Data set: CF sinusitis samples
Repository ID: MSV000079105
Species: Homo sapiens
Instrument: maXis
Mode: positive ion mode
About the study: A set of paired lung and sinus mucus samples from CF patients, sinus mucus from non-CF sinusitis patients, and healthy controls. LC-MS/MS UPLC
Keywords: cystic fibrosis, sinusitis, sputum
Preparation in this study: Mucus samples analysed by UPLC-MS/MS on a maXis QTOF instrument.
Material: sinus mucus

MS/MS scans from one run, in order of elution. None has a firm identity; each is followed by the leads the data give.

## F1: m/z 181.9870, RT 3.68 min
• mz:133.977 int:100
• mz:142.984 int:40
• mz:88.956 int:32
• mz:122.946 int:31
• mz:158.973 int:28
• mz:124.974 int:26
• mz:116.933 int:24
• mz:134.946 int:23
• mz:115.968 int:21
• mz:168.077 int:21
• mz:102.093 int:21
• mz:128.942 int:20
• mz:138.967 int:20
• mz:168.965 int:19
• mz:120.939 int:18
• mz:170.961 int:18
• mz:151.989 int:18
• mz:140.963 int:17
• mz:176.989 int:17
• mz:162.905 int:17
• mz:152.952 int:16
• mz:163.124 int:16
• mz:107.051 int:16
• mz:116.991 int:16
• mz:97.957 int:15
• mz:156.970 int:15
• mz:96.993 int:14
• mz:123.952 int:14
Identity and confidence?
Reads as inorganic or metal-containing ion. Confidence 0.65.

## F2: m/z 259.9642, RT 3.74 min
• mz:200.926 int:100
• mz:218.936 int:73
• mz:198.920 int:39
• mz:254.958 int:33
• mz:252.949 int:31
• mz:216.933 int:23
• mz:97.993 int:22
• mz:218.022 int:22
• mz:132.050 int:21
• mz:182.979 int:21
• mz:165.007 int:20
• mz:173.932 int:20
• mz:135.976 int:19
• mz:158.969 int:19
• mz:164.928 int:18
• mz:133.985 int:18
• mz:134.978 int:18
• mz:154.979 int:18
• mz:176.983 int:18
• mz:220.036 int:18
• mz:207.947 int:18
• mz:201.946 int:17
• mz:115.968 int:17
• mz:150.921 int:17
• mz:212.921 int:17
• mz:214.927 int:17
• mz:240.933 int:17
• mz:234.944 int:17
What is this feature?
Reads as inorganic or metal-containing ion. Confidence 0.65.

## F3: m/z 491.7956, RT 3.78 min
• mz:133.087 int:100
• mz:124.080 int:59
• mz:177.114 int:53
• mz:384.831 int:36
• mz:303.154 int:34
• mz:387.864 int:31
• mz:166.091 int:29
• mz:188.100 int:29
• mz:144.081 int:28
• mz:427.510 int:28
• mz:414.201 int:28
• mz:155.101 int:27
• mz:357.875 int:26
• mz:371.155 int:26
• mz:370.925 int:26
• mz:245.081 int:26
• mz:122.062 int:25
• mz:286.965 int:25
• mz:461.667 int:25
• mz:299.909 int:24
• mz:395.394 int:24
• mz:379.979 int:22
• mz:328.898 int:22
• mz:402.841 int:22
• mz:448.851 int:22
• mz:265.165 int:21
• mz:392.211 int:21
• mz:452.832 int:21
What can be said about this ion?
Not annotated.

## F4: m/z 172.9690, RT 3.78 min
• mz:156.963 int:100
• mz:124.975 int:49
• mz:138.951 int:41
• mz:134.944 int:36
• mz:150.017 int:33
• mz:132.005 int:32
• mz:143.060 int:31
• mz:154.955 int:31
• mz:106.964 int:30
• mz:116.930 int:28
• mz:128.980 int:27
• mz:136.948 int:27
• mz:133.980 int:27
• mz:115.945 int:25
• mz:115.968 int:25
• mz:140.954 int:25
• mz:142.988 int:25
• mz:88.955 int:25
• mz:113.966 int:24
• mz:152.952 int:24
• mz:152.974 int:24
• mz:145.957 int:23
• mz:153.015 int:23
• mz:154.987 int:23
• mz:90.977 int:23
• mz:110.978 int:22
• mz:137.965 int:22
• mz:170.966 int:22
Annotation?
Reads as inorganic or metal-containing ion. Confidence 0.65.

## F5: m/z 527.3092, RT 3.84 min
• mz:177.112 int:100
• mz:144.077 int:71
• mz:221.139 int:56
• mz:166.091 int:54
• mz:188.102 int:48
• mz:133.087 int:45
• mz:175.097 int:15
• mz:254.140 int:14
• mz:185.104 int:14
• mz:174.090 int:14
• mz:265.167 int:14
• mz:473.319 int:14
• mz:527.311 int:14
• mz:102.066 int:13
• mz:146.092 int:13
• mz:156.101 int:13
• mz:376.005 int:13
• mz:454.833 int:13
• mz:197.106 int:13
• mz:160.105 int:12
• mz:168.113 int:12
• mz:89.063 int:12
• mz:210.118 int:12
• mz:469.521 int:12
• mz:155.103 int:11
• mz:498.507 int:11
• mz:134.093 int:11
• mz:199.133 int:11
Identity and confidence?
Not annotated.

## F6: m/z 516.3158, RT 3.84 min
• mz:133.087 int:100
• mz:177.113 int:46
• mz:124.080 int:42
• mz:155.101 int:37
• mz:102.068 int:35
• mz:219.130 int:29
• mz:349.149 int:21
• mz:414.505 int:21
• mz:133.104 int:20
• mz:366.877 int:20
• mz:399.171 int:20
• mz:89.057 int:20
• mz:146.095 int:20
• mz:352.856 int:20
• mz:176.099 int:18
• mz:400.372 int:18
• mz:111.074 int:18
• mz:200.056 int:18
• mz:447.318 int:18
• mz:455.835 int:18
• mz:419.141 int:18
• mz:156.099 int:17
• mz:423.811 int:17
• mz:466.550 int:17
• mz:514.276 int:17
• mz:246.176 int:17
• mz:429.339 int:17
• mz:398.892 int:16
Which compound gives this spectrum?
No confident match or formula.

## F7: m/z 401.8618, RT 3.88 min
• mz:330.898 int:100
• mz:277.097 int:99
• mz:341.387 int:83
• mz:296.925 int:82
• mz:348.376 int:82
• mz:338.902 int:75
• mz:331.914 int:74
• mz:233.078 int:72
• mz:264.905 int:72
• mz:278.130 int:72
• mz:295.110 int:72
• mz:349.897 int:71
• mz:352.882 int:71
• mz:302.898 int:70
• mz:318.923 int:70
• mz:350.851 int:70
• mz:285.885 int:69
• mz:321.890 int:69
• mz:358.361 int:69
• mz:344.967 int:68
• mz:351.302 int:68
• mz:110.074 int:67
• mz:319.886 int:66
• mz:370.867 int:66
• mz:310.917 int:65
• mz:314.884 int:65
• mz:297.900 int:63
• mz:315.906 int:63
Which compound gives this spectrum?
Reads as inorganic or metal-containing ion. Confidence 0.65.

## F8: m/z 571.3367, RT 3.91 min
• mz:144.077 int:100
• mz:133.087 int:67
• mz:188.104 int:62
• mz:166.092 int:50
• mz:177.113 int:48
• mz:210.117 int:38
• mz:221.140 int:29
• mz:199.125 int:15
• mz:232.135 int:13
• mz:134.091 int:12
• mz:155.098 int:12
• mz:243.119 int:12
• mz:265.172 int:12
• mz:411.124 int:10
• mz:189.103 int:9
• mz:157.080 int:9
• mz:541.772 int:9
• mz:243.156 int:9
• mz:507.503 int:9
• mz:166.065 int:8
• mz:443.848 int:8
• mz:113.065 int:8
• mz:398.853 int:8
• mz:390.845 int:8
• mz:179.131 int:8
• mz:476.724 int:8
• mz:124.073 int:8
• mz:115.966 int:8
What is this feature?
No annotation.

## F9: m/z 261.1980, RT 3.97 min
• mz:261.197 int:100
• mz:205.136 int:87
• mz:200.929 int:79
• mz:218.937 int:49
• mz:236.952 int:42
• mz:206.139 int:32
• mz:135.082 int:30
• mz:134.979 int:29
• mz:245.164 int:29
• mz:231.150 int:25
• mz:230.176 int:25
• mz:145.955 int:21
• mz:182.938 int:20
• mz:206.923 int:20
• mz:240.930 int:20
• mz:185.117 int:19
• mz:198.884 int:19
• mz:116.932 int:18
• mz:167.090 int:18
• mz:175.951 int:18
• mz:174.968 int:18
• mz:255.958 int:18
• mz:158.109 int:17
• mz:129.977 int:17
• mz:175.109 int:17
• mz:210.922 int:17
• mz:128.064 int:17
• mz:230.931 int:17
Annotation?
Ion formula probably C16H25N2O+. Some main peaks are unassigned, so the spectrum may be mixed.

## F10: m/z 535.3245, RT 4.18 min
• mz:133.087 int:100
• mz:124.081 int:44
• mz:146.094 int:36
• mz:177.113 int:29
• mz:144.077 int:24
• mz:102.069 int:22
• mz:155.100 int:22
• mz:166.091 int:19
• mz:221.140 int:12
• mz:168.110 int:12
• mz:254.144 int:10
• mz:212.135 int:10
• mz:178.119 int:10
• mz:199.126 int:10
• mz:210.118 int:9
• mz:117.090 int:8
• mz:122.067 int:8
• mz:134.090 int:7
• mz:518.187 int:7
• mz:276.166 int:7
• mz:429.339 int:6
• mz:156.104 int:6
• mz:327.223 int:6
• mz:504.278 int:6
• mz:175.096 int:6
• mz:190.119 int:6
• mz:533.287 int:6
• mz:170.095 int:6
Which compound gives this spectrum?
No confident match or formula.

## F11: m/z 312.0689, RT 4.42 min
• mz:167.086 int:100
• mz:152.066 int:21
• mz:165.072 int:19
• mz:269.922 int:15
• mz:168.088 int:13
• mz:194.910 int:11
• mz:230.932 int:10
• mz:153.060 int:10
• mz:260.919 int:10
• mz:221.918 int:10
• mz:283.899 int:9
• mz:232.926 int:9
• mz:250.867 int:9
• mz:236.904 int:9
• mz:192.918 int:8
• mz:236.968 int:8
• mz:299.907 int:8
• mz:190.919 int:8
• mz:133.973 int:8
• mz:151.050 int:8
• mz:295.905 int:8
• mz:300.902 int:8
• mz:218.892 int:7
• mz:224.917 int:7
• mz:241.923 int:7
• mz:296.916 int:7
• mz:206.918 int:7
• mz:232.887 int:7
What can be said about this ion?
C15H15NNaO3S+; most likely C15H15NO3S as [M+Na]+. No structure assigned. Confidence 0.90.
Possible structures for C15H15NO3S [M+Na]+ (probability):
Adrafinil, O=C(CS(=O)C(c1ccccc1)c1ccccc1)NO: 50%
Modafinil sulfone, NC(=O)CS(=O)(=O)C(c1ccccc1)c1ccccc1: 23%
other: 27%
Fragment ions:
167.086 C13H11+
152.066 C9H12S+•

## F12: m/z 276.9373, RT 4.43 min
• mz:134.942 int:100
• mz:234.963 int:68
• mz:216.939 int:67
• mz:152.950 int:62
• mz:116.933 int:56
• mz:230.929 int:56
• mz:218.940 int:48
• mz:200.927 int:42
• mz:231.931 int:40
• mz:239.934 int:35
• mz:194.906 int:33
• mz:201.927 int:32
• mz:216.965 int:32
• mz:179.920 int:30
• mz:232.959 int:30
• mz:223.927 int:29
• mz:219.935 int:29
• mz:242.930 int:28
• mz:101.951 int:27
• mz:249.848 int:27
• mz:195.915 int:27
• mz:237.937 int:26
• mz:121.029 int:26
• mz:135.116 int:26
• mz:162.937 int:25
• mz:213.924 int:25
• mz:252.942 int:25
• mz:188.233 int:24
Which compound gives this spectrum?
Reads as inorganic or metal-containing ion. Confidence 0.65.

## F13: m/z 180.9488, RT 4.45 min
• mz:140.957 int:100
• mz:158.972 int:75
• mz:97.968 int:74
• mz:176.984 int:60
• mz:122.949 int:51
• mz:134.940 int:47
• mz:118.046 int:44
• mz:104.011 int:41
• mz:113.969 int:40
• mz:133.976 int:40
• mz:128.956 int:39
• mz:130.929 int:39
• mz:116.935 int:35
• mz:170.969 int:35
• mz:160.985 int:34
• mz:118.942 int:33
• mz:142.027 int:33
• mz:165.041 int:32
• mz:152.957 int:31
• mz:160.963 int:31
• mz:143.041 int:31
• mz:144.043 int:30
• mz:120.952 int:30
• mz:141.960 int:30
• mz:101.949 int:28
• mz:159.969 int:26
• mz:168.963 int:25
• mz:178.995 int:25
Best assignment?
Reads as inorganic or metal-containing ion. Confidence 0.65.

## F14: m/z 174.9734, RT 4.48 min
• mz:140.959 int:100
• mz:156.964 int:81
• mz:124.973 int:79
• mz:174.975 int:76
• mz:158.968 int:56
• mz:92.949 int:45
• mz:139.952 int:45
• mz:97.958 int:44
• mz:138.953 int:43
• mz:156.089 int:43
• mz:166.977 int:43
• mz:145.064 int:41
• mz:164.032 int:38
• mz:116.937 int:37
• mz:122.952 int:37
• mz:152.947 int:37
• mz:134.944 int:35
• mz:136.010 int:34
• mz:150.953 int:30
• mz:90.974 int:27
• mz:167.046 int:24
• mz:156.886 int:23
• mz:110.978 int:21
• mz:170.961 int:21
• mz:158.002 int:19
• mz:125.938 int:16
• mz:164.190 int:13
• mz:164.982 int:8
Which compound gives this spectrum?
Reads as inorganic or metal-containing ion. Confidence 0.65.

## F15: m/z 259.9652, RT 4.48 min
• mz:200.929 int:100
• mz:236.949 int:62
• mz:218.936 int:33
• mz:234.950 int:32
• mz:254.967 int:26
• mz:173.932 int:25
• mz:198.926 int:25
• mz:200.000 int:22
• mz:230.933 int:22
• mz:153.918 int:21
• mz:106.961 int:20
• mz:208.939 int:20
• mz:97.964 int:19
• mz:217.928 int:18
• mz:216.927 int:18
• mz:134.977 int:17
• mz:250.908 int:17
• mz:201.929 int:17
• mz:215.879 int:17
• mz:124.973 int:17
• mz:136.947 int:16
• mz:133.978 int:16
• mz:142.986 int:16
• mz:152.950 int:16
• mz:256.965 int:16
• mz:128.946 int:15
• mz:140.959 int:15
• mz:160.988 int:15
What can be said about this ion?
Reads as inorganic or metal-containing ion. Confidence 0.65.

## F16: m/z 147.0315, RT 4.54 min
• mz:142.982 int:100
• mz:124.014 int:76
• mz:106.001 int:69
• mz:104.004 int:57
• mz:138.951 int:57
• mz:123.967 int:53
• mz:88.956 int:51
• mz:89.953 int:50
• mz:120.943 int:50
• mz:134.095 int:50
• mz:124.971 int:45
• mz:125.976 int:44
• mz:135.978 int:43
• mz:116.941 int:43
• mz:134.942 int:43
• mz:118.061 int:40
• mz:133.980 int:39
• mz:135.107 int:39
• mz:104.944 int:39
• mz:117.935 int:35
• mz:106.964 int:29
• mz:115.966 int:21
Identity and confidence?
Reads as inorganic or metal-containing ion. Confidence 0.65.

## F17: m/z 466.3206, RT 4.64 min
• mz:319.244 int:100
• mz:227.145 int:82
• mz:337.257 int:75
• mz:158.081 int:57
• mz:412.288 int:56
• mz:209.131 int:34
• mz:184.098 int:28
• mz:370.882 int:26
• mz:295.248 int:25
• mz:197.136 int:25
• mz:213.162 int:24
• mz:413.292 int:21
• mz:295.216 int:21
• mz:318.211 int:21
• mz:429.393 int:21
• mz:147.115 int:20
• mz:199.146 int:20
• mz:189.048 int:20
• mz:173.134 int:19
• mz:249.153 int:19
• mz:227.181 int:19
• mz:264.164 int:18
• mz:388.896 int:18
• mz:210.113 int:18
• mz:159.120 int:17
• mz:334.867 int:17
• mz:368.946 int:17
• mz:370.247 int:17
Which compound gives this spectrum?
Ion formula C26H44NO6+; adduct and structure open.

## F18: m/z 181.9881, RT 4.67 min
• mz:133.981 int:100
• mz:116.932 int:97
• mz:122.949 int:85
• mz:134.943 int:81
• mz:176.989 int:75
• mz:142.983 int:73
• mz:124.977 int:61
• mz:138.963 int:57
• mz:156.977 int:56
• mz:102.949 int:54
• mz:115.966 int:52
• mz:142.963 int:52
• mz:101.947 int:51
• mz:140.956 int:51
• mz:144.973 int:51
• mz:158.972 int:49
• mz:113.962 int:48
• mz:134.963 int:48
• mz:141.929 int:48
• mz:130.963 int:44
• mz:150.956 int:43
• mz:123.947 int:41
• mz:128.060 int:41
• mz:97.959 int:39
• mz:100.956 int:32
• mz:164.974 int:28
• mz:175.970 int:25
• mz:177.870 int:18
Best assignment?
Reads as inorganic or metal-containing ion. Confidence 0.65.

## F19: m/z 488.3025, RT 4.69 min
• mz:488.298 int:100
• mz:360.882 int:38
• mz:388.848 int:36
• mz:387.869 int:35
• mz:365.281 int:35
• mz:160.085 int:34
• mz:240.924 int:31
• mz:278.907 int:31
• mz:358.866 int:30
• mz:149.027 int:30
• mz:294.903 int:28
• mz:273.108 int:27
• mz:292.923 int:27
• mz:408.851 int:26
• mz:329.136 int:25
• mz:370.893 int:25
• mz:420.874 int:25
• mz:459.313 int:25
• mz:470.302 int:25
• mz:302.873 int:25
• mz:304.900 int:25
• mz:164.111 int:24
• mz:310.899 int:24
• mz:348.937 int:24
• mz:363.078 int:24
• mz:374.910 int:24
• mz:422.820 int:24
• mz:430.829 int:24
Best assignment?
Ion formula C26H43NNaO6+; adduct and structure open. Another ion of the same compound would help confirm this. Some main peaks are unassigned, so the spectrum may be mixed.
